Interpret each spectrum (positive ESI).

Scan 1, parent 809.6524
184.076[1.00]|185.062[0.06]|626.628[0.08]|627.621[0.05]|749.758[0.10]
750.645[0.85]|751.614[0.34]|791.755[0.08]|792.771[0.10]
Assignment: Probably SM 42:4;O2, C47H89N2O6P, as [M+H]+. Retention time: 1278 s.
Annotated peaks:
184.076 C12H10NO+
751.614 C44H84N2O5P+

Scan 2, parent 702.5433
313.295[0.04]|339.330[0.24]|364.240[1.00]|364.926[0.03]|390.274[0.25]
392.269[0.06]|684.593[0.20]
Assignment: Tentative composition C39H77NO7P+. A better scan would help confirm this. Retention time: 1310 s.

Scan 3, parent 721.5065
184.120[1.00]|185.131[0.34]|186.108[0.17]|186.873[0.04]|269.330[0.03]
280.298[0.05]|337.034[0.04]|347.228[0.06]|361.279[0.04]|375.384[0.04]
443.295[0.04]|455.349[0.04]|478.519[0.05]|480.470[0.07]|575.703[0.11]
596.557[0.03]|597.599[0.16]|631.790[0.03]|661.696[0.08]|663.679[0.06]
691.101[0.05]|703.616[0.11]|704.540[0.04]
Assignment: Tentative composition C38H73O12+. A better scan would help confirm this. Retention time: 1273 s.

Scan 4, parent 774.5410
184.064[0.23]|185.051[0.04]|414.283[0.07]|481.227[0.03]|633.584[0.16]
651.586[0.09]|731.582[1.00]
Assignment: Tentative composition C43H78NNaO7P+. A better scan would help confirm this. Much of the strong signal is not assigned to this ion. Retention time: 1317 s.

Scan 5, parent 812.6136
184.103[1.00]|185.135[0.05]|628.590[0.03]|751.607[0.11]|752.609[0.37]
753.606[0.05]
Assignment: Tentative composition C46H87NO8P+. A better scan would help confirm this. Much of the strong signal is not assigned to this ion. Retention time: 1261 s.

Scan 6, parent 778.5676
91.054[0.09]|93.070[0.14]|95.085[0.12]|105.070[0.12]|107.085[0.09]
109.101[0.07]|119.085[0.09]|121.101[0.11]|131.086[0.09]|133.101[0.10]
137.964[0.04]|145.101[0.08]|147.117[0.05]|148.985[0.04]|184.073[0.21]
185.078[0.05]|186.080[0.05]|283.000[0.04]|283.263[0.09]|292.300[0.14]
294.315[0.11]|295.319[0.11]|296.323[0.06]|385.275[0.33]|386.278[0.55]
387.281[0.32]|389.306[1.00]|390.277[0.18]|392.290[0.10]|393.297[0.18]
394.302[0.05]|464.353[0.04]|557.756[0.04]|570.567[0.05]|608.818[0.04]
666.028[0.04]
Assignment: Low-mass fragments fit 147.117 C11H15+, 145.101 C11H13+, 133.101 C10H13+, 131.086 C10H11+, 121.101 C9H13+, 119.085 C9H11+, 109.101 C8H13+, 107.085 C8H11+, 105.070 C8H9+, 95.085 C7H11+, 93.070 C7H9+, 91.054 C7H7+. No formula scored well. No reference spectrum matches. Retention time: 1299 s.

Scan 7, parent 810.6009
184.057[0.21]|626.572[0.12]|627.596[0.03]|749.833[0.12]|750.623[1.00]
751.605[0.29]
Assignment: Composition C46H85NO8P+; not identified further. A better scan would help confirm this. Retention time: 1261 s.

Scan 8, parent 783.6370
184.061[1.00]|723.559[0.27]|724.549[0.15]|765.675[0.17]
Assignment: Tentative composition C45H88N2O6P+. A better scan would help confirm this. Retention time: 1247 s.

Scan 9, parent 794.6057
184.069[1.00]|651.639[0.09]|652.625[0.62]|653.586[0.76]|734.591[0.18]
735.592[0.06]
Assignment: Tentative composition C46H85NO7P+. Retention time: 1249 s.
Annotated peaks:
652.625 C41H82NO4+
653.586 C44H77O3+

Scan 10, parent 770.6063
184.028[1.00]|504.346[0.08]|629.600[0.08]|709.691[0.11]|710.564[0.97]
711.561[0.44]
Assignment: Tentative composition C44H85NO7P+. Retention time: 1295 s.

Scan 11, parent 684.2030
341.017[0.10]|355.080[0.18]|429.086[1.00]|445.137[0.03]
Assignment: Likely siloxane background ion. A better scan would help confirm this. Retention time: 1310 s.

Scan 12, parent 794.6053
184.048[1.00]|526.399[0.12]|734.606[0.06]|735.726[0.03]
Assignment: Tentative composition C46H85NO7P+. Retention time: 1292 s.

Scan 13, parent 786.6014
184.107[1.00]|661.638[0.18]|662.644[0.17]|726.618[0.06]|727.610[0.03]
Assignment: Tentative composition C44H85NO8P+. A better scan would help confirm this. Much of the strong signal is not assigned to this ion. Retention time: 1308 s.

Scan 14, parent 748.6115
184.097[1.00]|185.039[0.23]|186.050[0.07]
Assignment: Tentative composition C42H85NO7P+. What was isolated is the M+2 isotope of that ion. Retention time: 1297 s.

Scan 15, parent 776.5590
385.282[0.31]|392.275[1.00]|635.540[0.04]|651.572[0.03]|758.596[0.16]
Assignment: Tentative composition C45H79NO7P+. Retention time: 1294 s.

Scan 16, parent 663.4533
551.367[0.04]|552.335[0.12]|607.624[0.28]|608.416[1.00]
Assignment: Likely Tris(2,4-di-tert-butylphenyl)phosphate, CC(C)(C)c1ccc(OP(=O)(Oc2ccc(C(C)(C)C)cc2C(C)(C)C)Oc2ccc(C(C)(C)C)cc2C(C)(C)C)c(C(C)(C)C)c1 (C42H63O4P, [M+H]+). A better scan would help confirm this. Retention time: 1273 s.
Structure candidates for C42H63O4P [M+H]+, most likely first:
Tris(2,4-di-tert-butylphenyl)phosphate, CC(C)(C)c1ccc(OP(=O)(Oc2ccc(C(C)(C)C)cc2C(C)(C)C)Oc2ccc(C(C)(C)C)cc2C(C)(C)C)c(C(C)(C)C)c1: 78%
other: 22%
Annotated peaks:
552.335 C34H49O4P+•

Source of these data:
MS platform: LTQ Velos ETD
Sample: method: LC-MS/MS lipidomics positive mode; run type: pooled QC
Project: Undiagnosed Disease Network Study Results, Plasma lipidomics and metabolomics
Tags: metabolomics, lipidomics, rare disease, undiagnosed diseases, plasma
